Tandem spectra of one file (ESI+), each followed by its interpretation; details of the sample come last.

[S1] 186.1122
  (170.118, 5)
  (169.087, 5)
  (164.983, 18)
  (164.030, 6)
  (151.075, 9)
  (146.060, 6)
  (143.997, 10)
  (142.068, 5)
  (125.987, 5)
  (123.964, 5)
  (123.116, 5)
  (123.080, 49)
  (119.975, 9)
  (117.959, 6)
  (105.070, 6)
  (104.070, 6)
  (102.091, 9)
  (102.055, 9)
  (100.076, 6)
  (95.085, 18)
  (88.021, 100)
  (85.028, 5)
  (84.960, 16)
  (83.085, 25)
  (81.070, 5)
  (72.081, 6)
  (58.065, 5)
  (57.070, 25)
Ion C9H16NO3+, likely [M+NH4]+ of C9H12O3; structure open. Much of the strong signal is not assigned to this ion. Eluted at 6.1 min.

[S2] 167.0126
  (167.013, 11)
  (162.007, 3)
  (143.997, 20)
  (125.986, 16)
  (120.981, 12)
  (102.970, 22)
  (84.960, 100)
Reads as inorganic or metal-containing ion. Eluted at 6.1 min.

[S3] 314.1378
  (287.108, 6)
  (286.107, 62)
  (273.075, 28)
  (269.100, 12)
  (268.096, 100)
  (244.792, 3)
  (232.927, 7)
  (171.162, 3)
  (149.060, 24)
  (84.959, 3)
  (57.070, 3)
Main product ions: 286.107 C16H16NO4+, 268.096 C16H14NO3+, 149.060 C9H9O2+. [M+H]+ of C18H19NO4; best candidate, uncertain: Coumarin 314, CCOC(=O)c1cc2cc3c4c(c2oc1=O)CCCN4CCC3. Likely class: Coumarins and derivatives. Eluted at 6.1 min.
Structure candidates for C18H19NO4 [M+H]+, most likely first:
Coumarin 314, CCOC(=O)c1cc2cc3c4c(c2oc1=O)CCCN4CCC3, p=0.60
not listed, p=0.40

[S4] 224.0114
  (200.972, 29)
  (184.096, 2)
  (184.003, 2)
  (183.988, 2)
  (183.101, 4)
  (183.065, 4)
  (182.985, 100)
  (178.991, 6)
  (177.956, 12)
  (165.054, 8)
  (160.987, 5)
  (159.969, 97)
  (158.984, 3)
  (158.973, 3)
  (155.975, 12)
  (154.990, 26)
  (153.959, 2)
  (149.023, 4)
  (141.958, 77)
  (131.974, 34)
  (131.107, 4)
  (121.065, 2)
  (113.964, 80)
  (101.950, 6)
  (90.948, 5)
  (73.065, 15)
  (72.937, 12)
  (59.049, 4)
Reads as inorganic or metal-containing ion. Eluted at 6.2 min.

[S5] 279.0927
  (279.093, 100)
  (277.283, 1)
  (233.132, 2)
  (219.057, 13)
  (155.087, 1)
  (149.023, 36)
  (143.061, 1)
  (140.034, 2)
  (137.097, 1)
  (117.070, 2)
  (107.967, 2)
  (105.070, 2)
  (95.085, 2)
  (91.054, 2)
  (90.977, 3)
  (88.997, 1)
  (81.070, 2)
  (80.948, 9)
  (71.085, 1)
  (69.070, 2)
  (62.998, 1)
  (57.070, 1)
Composition C18H16OP+; not identified further. Eluted at 6.2 min.

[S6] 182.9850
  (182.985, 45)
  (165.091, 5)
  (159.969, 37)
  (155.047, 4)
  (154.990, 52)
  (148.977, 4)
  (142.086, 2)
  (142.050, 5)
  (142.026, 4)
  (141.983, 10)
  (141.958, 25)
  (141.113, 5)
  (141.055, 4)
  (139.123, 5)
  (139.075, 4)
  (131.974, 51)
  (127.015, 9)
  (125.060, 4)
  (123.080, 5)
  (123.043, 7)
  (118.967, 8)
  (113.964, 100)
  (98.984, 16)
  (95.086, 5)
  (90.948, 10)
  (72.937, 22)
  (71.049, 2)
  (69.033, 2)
Reads as inorganic or metal-containing ion. Eluted at 6.2 min.

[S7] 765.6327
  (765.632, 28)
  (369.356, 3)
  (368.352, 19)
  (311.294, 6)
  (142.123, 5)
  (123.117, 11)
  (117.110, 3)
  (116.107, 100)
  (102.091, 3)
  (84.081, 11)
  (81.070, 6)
By mass alone: 123.117 C9H15+, 116.107 C6H14NO+, 84.081 C5H10N+. Eluted at 6.2 min.

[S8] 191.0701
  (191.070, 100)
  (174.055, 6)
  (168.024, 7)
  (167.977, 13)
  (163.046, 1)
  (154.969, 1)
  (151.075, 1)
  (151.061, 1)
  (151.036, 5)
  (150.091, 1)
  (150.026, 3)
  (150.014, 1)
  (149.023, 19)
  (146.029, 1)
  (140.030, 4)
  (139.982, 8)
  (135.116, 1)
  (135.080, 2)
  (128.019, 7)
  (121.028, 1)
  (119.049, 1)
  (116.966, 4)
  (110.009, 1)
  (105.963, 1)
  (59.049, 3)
Composition C11H11O3+; not identified further. This scan alone may not settle the call. Eluted at 6.2 min.

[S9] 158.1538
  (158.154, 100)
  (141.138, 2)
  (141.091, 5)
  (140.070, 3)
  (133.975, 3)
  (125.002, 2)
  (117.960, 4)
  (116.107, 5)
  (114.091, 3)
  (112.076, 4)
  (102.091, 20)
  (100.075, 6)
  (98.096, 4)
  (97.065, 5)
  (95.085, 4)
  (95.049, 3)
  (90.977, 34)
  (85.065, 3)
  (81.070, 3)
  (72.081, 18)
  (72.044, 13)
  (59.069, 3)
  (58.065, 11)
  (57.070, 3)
Ion C9H20NO+, likely [M+H]+ of C9H19NO; structure open. Eluted at 6.3 min.

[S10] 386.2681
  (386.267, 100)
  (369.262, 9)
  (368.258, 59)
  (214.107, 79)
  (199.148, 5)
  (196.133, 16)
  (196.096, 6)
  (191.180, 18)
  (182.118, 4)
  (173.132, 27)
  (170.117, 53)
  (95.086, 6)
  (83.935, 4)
Ion C24H36NO3+, likely [M+H]+ of C24H35NO3; structure open. Eluted at 6.3 min.

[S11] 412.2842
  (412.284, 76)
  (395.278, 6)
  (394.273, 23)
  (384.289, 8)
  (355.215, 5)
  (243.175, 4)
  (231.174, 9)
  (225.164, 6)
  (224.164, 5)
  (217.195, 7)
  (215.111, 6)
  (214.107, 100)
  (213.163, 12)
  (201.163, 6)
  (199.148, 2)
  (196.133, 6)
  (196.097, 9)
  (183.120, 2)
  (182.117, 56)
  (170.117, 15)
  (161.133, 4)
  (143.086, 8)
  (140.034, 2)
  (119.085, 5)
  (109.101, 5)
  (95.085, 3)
Assigned ions: 394.273 C26H36NO2+, 231.174 C16H23O+, 213.163 C16H21+, 196.097 C10H14NO3+, 182.117 C10H16NO2+, 170.117 C9H16NO2+. Composition C26H38NO3+; not identified further. Likely class: Prenol lipids. Eluted at 6.3 min.

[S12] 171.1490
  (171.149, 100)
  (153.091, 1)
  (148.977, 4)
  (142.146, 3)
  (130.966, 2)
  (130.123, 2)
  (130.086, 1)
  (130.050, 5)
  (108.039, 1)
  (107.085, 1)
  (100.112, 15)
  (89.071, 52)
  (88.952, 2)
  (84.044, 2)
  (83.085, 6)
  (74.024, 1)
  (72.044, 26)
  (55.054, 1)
Ion C9H19N2O+, likely [M+H]+ of C9H18N2O; structure open. Eluted at 6.3 min.

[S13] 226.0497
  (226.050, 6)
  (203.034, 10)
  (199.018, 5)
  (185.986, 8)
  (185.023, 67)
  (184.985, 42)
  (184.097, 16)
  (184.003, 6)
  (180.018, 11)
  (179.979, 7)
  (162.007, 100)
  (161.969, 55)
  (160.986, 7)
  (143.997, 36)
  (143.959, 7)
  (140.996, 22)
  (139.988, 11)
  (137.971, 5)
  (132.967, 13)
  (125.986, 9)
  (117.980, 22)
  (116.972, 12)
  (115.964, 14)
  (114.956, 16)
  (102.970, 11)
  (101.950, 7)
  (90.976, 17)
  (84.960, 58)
Reads as calcium adduct ion (CaC7H12N3O3+). Eluted at 6.3 min.

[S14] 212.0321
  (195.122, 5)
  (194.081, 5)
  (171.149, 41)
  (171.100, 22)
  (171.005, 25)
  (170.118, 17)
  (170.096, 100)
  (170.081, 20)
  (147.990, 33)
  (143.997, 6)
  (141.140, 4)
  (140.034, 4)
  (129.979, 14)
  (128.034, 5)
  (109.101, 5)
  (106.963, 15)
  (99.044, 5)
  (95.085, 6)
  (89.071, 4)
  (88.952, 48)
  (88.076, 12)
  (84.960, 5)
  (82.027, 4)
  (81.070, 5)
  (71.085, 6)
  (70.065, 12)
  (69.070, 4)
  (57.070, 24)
By mass alone: 88.076 C4H10NO+, 70.065 C4H8N+, 57.070 C4H9+. Eluted at 6.3 min.

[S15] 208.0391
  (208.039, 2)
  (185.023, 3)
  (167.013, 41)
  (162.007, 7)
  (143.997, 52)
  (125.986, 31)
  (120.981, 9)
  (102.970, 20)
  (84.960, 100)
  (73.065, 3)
Reads as calcium adduct ion (CaC7H10N3O2+). Eluted at 6.4 min.

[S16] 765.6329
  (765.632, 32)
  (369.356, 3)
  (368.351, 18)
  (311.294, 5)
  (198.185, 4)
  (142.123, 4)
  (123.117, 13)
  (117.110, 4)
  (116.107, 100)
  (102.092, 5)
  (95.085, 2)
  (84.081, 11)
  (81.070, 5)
By mass alone: 123.117 C9H15+, 116.107 C6H14NO+, 84.081 C5H10N+. Eluted at 6.4 min.

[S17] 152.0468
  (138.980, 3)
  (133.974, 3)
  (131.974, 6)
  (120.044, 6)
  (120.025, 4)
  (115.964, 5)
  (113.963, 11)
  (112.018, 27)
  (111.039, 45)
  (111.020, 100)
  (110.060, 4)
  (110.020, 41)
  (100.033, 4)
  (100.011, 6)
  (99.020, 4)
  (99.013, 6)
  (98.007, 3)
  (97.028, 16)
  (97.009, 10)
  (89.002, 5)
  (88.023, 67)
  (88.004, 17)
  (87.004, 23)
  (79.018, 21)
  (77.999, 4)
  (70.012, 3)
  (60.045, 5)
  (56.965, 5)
Best ion formula, uncertain: C6H11KNO+. Another ion of the same compound would help confirm this. Much of the strong signal is not assigned to this ion. Eluted at 6.4 min.

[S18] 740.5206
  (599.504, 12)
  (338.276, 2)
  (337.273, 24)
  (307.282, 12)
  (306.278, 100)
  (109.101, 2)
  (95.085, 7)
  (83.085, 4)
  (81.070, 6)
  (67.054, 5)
[M+H]+ of C41H74NO8P; a weak lead is LNAPE 18:2/N-18:2, CCCCCC=CCC=CCCCCCCCC(=O)NCCOP(=O)(O)OCC(O)COC(=O)CCCCCCCC=CCC=CCCCCC or something close to it. Likely class: Glycerophospholipids. Eluted at 6.4 min.
Structure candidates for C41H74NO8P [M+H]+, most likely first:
LNAPE 18:2/N-18:2, CCCCCC=CCC=CCCCCCCCC(=O)NCCOP(=O)(O)OCC(O)COC(=O)CCCCCCCC=CCC=CCCCCC, p=0.63
not listed, p=0.37

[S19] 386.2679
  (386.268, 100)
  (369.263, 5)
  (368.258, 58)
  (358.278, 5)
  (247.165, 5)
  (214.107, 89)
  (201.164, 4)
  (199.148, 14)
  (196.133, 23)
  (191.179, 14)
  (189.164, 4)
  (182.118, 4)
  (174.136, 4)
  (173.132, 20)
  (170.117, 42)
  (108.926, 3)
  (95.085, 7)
Ion C24H36NO3+, likely [M+H]+ of C24H35NO3; structure open. Eluted at 6.4 min.

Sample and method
Organism: Alternaria
MS platform: Q Exactive
Sample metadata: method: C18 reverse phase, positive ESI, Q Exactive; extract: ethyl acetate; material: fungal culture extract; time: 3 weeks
Project: Chemical and Genetic Fungal Diversity
